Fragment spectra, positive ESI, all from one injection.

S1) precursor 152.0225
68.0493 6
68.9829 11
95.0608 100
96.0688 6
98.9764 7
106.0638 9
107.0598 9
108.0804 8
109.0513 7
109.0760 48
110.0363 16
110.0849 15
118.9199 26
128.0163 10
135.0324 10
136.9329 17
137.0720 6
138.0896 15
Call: No formula scored well. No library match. It comes off at 15 s.

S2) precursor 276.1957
103.0520 5
105.0687 6
132.0820 8
133.0878 4
146.1014 5
176.1435 100 C12H18N+
177.1473 19
276.1951 45 C17H26NO2+ (precursor)
Call: Likely formula C17H25NO2 ([M+H]+, ion C17H26NO2+). This scan alone may not settle the call. It comes off at 232 s.

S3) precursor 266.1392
105.0717 9
109.0670 8
123.1187 7
136.0378 23
137.0966 7 C9H13O+
141.0710 6 C11H9+
145.1013 7 C11H13+
150.0559 100 C8H8NO2+
151.0625 56 C8H9NO2+•
152.0660 6
171.0329 6
179.0945 75 C10H13NO2+•
202.1216 8
213.0867 14
225.0515 7
226.0578 9
231.0888 7
254.0526 12
Call: Best ion formula, uncertain: C14H20NO4+. It comes off at 283 s.

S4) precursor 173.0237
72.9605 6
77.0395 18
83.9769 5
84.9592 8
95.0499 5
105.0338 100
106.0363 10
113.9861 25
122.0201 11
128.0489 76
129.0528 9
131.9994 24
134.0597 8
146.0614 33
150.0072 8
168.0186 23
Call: Best ion formula, uncertain: C10H5O3+. This ion alone may not settle the call. Some main peaks are unassigned, so the spectrum may be mixed. It comes off at 109 s.

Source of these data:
Organism or sample type: Ceratotherium simum simum
MS platform: maXis
Study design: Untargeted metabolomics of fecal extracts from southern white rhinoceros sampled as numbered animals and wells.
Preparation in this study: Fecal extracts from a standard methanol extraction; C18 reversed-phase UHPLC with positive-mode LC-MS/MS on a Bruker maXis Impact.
This injection: material: feces; extract: methanol; method: C18 RP-UHPLC, positive mode, Bruker maXis Impact
Dataset: SD Zoo - TheWilds - Maxis
Tags: Rhino, fecal
MassIVE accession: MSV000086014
